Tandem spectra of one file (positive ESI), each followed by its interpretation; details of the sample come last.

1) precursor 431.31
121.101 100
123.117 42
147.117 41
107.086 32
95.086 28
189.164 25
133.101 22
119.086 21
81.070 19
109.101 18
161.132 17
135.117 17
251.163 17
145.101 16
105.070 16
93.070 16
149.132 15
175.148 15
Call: Low-mass fragments fit 161.132 C12H17+, 149.132 C11H17+, 145.101 C11H13+, 119.086 C9H11+, 109.101 C8H13+, 107.086 C8H11+, 105.070 C8H9+, 95.086 C7H11+, 93.070 C7H9+, 81.070 C6H9+. Eluted at 251 s.

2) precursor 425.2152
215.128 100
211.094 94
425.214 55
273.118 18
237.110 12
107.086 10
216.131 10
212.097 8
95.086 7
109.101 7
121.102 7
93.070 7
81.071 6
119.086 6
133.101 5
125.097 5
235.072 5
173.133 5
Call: Low-mass fragments fit 125.097 C8H13O+, 119.086 C9H11+, 109.101 C8H13+, 107.086 C8H11+, 95.086 C7H11+, 93.070 C7H9+, 81.071 C6H9+. Eluted at 252 s.

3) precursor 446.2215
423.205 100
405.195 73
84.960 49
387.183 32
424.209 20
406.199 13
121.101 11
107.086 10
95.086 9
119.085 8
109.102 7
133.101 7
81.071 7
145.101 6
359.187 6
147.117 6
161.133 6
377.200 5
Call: Low-mass fragments fit 161.133 C12H17+, 145.101 C11H13+, 119.085 C9H11+, 109.102 C8H13+, 107.086 C8H11+, 95.086 C7H11+, 81.071 C6H9+. Eluted at 243 s.

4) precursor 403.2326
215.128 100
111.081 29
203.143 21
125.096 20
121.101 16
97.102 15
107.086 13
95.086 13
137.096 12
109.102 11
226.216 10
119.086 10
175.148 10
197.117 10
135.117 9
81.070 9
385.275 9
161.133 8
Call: Low-mass fragments fit 161.133 C12H17+, 137.096 C9H13O+, 125.096 C8H13O+, 119.086 C9H11+, 111.081 C7H11O+, 109.102 C8H13+, 107.086 C8H11+, 97.102 C7H13+, 95.086 C7H11+, 81.070 C6H9+. Eluted at 253 s.

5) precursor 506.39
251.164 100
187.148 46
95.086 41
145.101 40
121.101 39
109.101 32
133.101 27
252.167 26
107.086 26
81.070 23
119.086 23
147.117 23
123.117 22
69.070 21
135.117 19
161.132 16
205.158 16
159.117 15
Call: Low-mass fragments fit 161.132 C12H17+, 159.117 C12H15+, 145.101 C11H13+, 119.086 C9H11+, 109.101 C8H13+, 107.086 C8H11+, 95.086 C7H11+, 81.070 C6H9+, 69.070 C5H9+. Eluted at 252 s.

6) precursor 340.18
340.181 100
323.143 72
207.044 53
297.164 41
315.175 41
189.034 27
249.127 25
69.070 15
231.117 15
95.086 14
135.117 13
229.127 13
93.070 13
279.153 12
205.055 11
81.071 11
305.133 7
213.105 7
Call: Low-mass fragments fit 95.086 C7H11+, 93.070 C7H9+, 81.071 C6H9+, 69.070 C5H9+. Eluted at 242 s.

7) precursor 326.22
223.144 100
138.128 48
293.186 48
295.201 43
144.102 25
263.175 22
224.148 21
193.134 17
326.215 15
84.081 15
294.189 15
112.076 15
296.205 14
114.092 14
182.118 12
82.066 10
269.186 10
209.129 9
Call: Low-mass fragments fit 138.128 C9H16N+, 114.092 C6H12NO+, 112.076 C6H10NO+, 84.081 C5H10N+, 82.066 C5H8N+. Eluted at 242 s.

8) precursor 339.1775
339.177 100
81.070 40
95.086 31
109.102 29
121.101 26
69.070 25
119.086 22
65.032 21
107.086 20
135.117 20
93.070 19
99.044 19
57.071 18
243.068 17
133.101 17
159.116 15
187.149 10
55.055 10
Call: Low-mass fragments fit 119.086 C9H11+, 109.102 C8H13+, 107.086 C8H11+, 99.044 C5H7O2+, 95.086 C7H11+, 93.070 C7H9+, 81.070 C6H9+, 69.070 C5H9+, 57.071 C4H9+, 55.055 C4H7+. Eluted at 244 s.

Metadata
Organism or sample type: Euphorbiaceae
MS platform: Q-Exactive Plus
Preparation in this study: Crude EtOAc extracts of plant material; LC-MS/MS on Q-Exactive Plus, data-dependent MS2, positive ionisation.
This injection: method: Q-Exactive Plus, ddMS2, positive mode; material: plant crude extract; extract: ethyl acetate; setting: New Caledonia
Dataset: New Caledonian Euphorbiaceae part2
